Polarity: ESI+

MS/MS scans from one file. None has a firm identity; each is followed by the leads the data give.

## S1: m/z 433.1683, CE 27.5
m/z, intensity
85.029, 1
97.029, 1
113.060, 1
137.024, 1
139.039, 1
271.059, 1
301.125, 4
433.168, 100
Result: Fragment formulas: 301.125 C12H22NaO7+, 139.039 C7H7O3+, 85.029 C4H5O2+. Tentative composition C17H30NaO11+. Estimated probability 0.75.

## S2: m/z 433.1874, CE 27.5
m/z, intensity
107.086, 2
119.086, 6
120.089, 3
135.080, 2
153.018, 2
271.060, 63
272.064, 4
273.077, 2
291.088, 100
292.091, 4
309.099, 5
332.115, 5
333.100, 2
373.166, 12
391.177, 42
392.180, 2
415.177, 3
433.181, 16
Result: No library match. Formula candidates: C24H25N4O4+ 0.75. The first would be C24H24N4O4 as [M+H]+. Under C24H25N4O4+: peaks explained: 391.177 C22H23N4O3+, 373.166 C22H21N4O2+, 309.099 C16H13N4O3+, 291.088 C16H11N4O2+, 119.086 C9H11+. Mass differences fit C2H2O to 391.177, C2H4O2 to 373.166.

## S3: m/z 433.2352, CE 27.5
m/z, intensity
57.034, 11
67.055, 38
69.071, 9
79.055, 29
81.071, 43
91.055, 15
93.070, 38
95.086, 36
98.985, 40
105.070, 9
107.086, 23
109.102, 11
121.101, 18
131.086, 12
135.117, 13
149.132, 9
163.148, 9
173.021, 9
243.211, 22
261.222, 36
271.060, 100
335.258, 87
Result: Fragments: 335.258 C21H35O3+, 261.222 C18H29O+, 98.985 H4O4P+, 93.070 C7H9+, 81.071 C6H9+, 67.055 C5H7+. Ion formula C21H38O7P+; adduct and structure open. Likely class: Glycerophospholipids. Estimated probability 1.00.

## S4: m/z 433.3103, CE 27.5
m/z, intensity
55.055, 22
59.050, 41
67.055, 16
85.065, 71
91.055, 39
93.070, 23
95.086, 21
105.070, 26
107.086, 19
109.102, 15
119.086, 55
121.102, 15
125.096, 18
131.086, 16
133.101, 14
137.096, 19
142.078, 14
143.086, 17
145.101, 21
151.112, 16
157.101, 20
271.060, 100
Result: Fragment formulas: 119.086 C9H11+, 91.055 C7H7+, 85.065 C5H9O+, 59.050 C3H7O+. Tentative composition C30H41O2+. Estimated probability 0.81.
Structure candidates for C30H42O3 [M+H-H2O]+, most likely first: CC(C=CC=C(C)C=CC1=C(C)CC(O)CC1(C)C)=CC=CC=C(C)C=CC(=O)C(C)(C)O, p=0.06 | CC(C=CC=C(C)C=CC12OC1(C)CC(O)CC2(C)C)=CC=CC=C(C)C=CC=C(C)CO (in silico), p=0.05 | other, p=0.89

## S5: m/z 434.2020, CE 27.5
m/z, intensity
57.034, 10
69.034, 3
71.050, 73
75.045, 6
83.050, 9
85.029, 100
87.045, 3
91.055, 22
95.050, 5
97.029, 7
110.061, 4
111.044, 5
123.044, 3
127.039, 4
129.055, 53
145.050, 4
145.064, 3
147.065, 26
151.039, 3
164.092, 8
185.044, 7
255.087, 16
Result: Peaks explained: 129.055 C6H9O3+, 85.029 C4H5O2+, 71.050 C4H7O+. [M+NH4]+ of C19H28O10; a weak lead is CC1OC(OC2C(OCc3ccccc3)OC(CO)C(O)C2O)C(O)C(O)C1O or something close to it. Likely class: Organooxygen compounds. Estimated probability 0.52.
Structure candidates for C19H28O10 [M+NH4]+, most likely first: hydrangeifolin I, CC1OC(OCC2OC(OCc3ccccc3)C(O)C(O)C2O)C(O)C(O)C1O, p=0.15 | CC1OC(OC2C(OCc3ccccc3)OC(CO)C(O)C2O)C(O)C(O)C1O, p=0.12 | other, p=0.73

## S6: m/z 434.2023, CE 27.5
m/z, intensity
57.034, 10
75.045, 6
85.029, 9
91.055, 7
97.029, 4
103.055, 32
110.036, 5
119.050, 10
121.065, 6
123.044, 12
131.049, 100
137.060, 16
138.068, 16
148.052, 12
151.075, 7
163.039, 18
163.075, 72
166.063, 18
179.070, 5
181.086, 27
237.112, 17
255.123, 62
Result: Fragments: 255.123 C13H19O5+, 163.075 C10H11O2+, 131.049 C9H7O+. [M+NH4]+ of C19H28O10; a weak lead is COc1cc(C=CCO)ccc1OC(CO)COC1OC(CO)C(O)C(O)C1O or something close to it. Estimated probability 0.52.
Structure candidates for C19H28O10 [M+NH4]+, most likely first: COc1cc(C=CCO)ccc1OC(CO)COC1OC(CO)C(O)C(O)C1O, p=0.28 | COc1cc(C=CCOC(CO)COC2OC(CO)C(O)C(O)C2O)ccc1O, p=0.13 | other, p=0.59

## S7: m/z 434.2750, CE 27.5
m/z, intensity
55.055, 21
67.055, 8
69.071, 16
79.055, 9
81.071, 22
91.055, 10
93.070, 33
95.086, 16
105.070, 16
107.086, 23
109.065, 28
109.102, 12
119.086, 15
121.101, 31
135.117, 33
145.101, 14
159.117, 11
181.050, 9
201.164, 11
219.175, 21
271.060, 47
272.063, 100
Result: Peaks explained: 135.117 C10H15+, 121.101 C9H13+, 109.065 C7H9O+, 107.086 C8H11+, 93.070 C7H9+, 81.071 C6H9+. Likely formula C21H36O8 ([M+NH4]+, ion C21H40NO8+). Estimated probability 0.99.

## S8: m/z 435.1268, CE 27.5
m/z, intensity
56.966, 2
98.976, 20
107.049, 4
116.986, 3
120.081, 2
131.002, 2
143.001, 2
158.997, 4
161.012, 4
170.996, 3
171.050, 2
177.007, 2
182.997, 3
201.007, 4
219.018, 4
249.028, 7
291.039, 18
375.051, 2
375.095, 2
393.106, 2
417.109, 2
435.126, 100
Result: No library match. Formula: undetermined. Low-mass fragments fit 120.081 C8H10N+, 107.049 C7H7O+.

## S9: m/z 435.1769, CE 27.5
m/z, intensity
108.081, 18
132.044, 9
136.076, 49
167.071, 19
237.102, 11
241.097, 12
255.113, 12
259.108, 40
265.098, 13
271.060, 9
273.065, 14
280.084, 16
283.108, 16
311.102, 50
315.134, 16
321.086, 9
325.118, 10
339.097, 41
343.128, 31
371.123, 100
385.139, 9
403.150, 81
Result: Main product ions: 403.150 C20H23N2O7+, 136.076 C8H10NO+. Likely formula C21H26N2O8 ([M+H]+, ion C21H27N2O8+). Estimated probability 0.79.

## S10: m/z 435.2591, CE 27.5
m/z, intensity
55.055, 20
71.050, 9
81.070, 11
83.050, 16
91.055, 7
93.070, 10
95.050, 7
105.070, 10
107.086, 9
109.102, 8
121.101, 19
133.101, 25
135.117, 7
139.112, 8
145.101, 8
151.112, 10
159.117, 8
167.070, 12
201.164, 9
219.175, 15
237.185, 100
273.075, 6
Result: Fragments: 237.185 C15H25O2+, 133.101 C10H13+, 121.101 C9H13+, 55.055 C4H7+. Tentative composition C21H39O9+. Estimated probability 0.84.

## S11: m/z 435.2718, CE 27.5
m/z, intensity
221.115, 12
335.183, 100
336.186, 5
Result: Fragments: 335.183 C17H28NaO5+, 221.115 C11H18NaO3+. Tentative composition C23H40NaO6+. Estimated probability 0.80.

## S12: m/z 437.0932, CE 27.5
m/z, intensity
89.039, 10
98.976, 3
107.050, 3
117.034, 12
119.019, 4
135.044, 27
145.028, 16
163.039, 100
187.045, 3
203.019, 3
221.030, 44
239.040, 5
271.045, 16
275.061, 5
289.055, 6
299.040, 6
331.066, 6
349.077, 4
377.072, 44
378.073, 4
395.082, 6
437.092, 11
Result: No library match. Formula candidates: C16H21O14+ 0.84. The first would be C16H20O14 as [M+H]+. Under C16H21O14+: main product ions: 377.072 C14H17O12+, 221.030 C7H9O8+, 163.039 C9H7O3+, 135.044 C8H7O2+. Mass differences fit C2H4O2 to 377.072.

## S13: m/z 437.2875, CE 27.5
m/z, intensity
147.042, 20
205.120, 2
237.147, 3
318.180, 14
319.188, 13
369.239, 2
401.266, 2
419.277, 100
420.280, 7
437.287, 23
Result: Assigned ions: 419.277 C23H40NaO5+, 147.042 C7H8NaO2+. Tentative composition C23H42NaO6+. Estimated probability 0.51.

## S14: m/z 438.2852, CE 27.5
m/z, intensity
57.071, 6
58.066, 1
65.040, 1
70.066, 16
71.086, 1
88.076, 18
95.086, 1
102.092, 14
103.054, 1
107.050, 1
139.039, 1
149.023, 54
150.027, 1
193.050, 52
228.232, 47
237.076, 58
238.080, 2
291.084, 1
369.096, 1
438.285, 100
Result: Peaks explained: 237.076 C12H13O5+, 193.050 C10H9O4+, 149.023 C8H5O3+. Tentative composition C24H40NO6+. Estimated probability 0.60.

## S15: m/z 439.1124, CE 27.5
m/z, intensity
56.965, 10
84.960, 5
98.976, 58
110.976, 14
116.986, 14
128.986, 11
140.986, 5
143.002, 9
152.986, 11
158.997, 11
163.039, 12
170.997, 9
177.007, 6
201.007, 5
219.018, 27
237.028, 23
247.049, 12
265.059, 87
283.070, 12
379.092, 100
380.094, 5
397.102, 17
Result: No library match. Formula: undetermined. Mass differences fit C2H2O to 397.102, C2H4O2 to 379.092.

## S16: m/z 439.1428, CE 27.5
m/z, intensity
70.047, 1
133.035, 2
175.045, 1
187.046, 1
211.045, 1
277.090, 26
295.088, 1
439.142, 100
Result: Tentative composition C15H28NaO13+. Estimated probability 0.64.

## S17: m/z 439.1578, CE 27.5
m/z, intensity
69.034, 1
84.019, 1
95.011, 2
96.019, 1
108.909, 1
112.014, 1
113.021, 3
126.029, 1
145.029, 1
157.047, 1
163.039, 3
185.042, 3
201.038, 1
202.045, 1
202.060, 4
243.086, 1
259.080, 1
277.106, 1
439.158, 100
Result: Main product ions: 185.042 C6H10NaO5+, 163.039 C9H7O3+. [M+Na]+ of C19H28O10; a weak lead is COc1cc(C=CCO)ccc1OC(CO)COC1OC(CO)C(O)C(O)C1O or something close to it. Estimated probability 0.51.
Structure candidates for C19H28O10 [M+Na]+, most likely first: COc1cc(C=CCO)ccc1OC(CO)COC1OC(CO)C(O)C(O)C1O, p=0.40 | other, p=0.60

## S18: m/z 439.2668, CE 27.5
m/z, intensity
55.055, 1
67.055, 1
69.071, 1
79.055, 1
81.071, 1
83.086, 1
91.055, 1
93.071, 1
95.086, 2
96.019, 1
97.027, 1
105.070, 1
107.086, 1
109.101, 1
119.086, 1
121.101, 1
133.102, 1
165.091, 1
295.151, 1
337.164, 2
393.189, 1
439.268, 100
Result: Fragments: 107.086 C8H11+, 95.086 C7H11+. Tentative composition C22H40NaO7+. Estimated probability 0.57.

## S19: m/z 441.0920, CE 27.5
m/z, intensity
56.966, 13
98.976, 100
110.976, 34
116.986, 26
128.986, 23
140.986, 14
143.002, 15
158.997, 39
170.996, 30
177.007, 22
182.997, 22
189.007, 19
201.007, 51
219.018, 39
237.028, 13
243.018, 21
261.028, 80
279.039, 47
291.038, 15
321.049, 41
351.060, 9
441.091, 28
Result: Reads as metal adduct ion. Estimated probability 0.61.

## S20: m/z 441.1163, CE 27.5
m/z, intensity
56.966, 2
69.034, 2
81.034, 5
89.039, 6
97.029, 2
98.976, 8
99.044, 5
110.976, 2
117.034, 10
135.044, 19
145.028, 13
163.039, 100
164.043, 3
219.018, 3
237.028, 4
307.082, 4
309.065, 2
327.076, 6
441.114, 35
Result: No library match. Formula: undetermined. Low-mass fragments fit 99.044 C5H7O2+, 89.039 C7H5+.

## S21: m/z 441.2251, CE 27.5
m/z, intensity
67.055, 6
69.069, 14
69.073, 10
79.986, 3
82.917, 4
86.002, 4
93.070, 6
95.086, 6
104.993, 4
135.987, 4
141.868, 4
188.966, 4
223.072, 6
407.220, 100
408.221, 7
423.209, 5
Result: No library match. Formula candidates: C19H38O9P+ 0.20. Low-mass fragments fit 95.086 C7H11+, 93.070 C7H9+.

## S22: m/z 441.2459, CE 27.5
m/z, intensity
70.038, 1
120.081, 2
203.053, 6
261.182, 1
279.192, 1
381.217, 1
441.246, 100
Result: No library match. Formula: undetermined. Mass differences fit C6H10O5 to 279.192. Low-mass fragments fit 120.081 C8H10N+.
